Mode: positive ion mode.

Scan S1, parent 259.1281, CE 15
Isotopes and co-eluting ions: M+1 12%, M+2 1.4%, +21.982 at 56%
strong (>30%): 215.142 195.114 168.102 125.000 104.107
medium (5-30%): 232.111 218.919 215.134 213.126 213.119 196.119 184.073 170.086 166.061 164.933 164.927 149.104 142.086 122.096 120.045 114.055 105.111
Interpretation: Ion formula C11H19N2O5+; adduct and structure open. A better scan would help confirm this. tR 709 s.

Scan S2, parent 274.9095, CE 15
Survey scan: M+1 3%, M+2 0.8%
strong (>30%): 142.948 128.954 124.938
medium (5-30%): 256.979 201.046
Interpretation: Reads as inorganic or metal-containing ion. tR 686 s.

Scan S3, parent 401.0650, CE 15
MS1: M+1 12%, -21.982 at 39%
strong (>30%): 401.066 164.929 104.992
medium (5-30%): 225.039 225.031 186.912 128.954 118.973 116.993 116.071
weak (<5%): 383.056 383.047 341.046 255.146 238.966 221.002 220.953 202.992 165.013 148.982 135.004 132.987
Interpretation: Reads as inorganic or metal-containing ion. A better scan would help confirm this. tR 684 s.

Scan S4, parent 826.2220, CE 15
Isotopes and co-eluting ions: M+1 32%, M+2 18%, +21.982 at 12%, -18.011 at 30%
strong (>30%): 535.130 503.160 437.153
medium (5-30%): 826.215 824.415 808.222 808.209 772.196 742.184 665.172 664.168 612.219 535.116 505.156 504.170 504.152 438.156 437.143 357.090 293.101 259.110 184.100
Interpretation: Losses from the precursor: 3 H2O to 772.196. No confident formula. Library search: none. tR 724 s.

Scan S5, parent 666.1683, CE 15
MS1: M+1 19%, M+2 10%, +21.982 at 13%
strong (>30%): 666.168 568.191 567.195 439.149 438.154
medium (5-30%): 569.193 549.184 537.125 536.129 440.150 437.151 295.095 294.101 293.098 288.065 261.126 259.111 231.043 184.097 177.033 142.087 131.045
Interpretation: By mass alone: 142.087 C7H12NO2+. No confident formula. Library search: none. tR 714 s.

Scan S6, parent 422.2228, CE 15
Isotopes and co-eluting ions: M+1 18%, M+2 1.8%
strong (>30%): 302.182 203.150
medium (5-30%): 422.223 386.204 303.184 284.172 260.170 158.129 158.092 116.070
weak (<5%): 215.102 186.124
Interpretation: By mass alone: 158.129 C7H16N3O+, 158.092 C6H12N3O2+, 116.070 C5H10NO2+. Formula candidates: C16H32N5O8+, score 0.27. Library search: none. tR 727 s.

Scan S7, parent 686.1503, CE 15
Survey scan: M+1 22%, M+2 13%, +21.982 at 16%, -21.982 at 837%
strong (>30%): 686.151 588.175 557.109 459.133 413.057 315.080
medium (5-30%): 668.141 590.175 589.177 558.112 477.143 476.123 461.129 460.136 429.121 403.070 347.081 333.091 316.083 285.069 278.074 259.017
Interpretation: Losses from the precursor: H2O to 668.141, H3PO4 to 588.175, C5H7NO3 to 557.109. No confident formula. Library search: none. tR 715 s.

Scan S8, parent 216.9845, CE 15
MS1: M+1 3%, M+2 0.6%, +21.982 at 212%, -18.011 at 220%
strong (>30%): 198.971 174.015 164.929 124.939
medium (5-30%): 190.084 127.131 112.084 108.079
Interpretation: Reads as inorganic or metal-containing ion. A better scan would help confirm this. tR 681 s.

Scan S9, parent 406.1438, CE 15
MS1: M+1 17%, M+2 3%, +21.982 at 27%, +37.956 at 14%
strong (>30%): 365.161 306.088 261.072 [C9H13N2O7+] 260.083 260.070 196.073 [C10H12O4+•] 168.064 167.082 [C8H11N2O2+] 148.062 130.052 [C8H6N2+•] 102.054 [C4H8NO2+]
medium (5-30%): 320.140 275.110 [C7H19N2O9+] 231.046 [C4H11N2O9+] 214.071 [C9H12NO5+] 197.071 [C12H9N2O+] 150.065 136.062 [C7H8N2O+•] 135.079 [C7H9N3+•] 129.106 126.027 122.061 [C7H8NO+]
Interpretation: Tentatively H-gamma-Glu-gamma-Glu-Glu-OH, NC(CCC(=O)NC(CCC(=O)NC(CCC(=O)O)C(=O)O)C(=O)O)C(=O)O or a related isomer (C15H23N3O10, [M+H]+). Likely class: Carboxylic acids and derivatives. A better scan would help confirm this. tR 728 s.
Candidates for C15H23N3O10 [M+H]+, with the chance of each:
H-gamma-Glu-gamma-Glu-Glu-OH, NC(CCC(=O)NC(CCC(=O)NC(CCC(=O)O)C(=O)O)C(=O)O)C(=O)O (40%)
H-Glu-Glu-Glu-OH, NC(CCC(=O)O)C(=O)NC(CCC(=O)O)C(=O)NC(CCC(=O)O)C(=O)O (3%)
something else (57%)

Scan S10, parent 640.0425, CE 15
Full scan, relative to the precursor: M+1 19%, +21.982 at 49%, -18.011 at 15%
strong (>30%): 428.036 136.062 [C5H6N5+]
medium (5-30%): 508.002
weak (<5%): 137.065
Interpretation: Tentatively Nc1ncnc2c1ncn2C1OC(COP(=O)(O)OP(=O)(O)OCC(O)C(O)C(O)C=O)C(O)C1OP(=O)(O)O or a related isomer (C15H24N5O17P3, [M+H]+). Likely class: Purine nucleotides. tR 728 s.
Candidates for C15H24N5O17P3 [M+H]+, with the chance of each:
Nc1ncnc2c1ncn2C1OC(COP(=O)(O)OP(=O)(O)OCC(O)C(O)C(O)C=O)C(O)C1OP(=O)(O)O (14%)
Nc1ncnc2c1ncn2C1OC(COP(=O)(O)OP(=O)(O)OCC2OC(O)C(O)C2O)C(O)C1OP(=O)(O)O (5%)
ADP-ribose 2'-phosphate, Nc1ncnc2c1ncn2C1OC(COP(=O)(O)OP(=O)(O)OC2OC(CO)C(O)C2O)C(O)C1OP(=O)(O)O (3%)
something else (78%)

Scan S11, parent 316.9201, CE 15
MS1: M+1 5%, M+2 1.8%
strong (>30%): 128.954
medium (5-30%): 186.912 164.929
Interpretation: Reads as inorganic or metal-containing ion. tR 685 s.

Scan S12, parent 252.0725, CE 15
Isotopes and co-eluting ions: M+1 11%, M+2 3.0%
strong (>30%): 162.077 [C7H8N5+ loss of C2H2O4] 135.067 [C6H7N4+]
medium (5-30%): 252.072 [C9H10N5O4+ (precursor)] 192.052 [C7H6N5O2+ loss of C2H4O2] 188.056 163.082 160.062 [C7H6N5+ loss of C2H4O4] 148.062 [C6H6N5+] 136.062 [C5H6N5+] 121.051 [C5H5N4+] 119.035 [C5H3N4+]
weak (<5%): 118.042
Interpretation: Tentatively 2-(9H-purin-6-ylamino)butanedioic acid, O=C(O)CC(Nc1ncnc2[nH]cnc12)C(=O)O or a related isomer (C9H9N5O4, [M+H]+). Likely class: Carboxylic acids and derivatives. tR 730 s.
Candidates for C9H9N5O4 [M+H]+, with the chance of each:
2-(9H-purin-6-ylamino)butanedioic acid, O=C(O)CC(Nc1ncnc2[nH]cnc12)C(=O)O (50%)
O=C(O)CC(N=c1ncnc2[nH][nH]cc1-2)C(=O)O (in silico) (4%)
something else (46%)

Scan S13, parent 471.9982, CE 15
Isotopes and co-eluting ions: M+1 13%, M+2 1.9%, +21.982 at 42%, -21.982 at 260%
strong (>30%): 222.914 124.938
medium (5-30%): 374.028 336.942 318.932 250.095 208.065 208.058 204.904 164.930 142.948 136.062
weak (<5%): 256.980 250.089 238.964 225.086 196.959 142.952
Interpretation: Reads as inorganic or metal-containing ion. tR 706 s.

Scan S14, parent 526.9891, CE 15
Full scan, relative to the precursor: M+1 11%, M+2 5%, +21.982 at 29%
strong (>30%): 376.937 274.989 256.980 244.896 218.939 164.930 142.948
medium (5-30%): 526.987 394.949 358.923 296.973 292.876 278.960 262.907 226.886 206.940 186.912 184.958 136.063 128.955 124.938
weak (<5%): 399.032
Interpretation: Reads as inorganic or metal-containing ion. tR 689 s.

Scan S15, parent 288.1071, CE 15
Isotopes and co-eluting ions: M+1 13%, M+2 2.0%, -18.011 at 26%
strong (>30%): 126.055 [C6H8NO2+]
medium (5-30%): 240.088 [C11H14NO5+ loss of CH4O2] 192.068 185.040 168.065 [C8H10NO3+] 162.053 157.109 152.072 142.088 138.054 [C7H8NO2+] 137.047 [C7H7NO2+•] 134.061 [C8H8NO+] 124.038 122.063 120.045 [C7H6NO+] 111.044 [C6H7O2+] 110.058 109.053 109.050 [C3H9O4+] 108.047 108.043 106.067
Interpretation: Ion formula probably C12H18NO7+. tR 715 s.

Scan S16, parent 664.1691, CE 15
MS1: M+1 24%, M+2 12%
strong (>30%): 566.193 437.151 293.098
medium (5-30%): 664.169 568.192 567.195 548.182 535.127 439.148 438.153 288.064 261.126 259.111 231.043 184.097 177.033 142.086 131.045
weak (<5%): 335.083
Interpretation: Losses from the precursor: H3PO4 to 566.193, C5H7NO3 to 535.127. No confident formula. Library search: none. tR 717 s.

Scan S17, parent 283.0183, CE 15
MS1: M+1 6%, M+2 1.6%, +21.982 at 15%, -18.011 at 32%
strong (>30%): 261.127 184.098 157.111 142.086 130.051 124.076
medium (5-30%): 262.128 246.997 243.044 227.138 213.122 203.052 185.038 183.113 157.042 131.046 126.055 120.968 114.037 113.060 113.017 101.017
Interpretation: Ion formula probably C6H13NaO9P+. A better scan would help confirm this. Some main peaks are unassigned, so the spectrum may be mixed. tR 716 s.

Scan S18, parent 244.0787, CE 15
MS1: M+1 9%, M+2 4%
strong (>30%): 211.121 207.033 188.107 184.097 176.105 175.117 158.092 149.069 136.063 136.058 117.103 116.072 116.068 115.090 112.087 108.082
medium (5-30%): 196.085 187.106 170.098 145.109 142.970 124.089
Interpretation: No confident formula. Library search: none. tR 701 s.

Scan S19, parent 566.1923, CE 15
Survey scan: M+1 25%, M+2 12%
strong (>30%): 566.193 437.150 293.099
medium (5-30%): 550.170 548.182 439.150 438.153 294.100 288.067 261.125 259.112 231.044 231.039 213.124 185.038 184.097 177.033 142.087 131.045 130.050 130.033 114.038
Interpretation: Losses from the precursor: C5H7NO3 to 437.150. By mass alone: 142.087 C7H12NO2+, 130.050 C5H8NO3+. Formula candidates: C29H32N3O7S+, score 0.09. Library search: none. tR 718 s.

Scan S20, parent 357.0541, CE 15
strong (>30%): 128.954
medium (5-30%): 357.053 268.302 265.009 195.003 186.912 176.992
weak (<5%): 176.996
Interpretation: Reads as inorganic or metal-containing ion. The spectrum may be mixed. tR 685 s.

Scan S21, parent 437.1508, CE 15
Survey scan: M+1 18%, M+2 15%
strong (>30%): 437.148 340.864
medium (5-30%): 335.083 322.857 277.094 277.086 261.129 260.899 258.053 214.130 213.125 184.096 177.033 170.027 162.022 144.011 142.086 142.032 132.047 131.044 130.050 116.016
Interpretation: By mass alone: 130.050 C5H8NO3+. No confident formula. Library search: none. tR 719 s.

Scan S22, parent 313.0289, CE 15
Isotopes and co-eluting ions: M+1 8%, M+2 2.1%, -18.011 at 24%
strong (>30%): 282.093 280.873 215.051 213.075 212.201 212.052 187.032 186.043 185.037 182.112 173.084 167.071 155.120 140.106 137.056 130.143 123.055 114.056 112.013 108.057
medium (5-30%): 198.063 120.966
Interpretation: Ion formula probably C7H15NaO10P+. A better scan would help confirm this. Some main peaks are unassigned, so the spectrum may be mixed. tR 724 s.

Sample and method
Acquired on: Waters SYNAPT G2-S
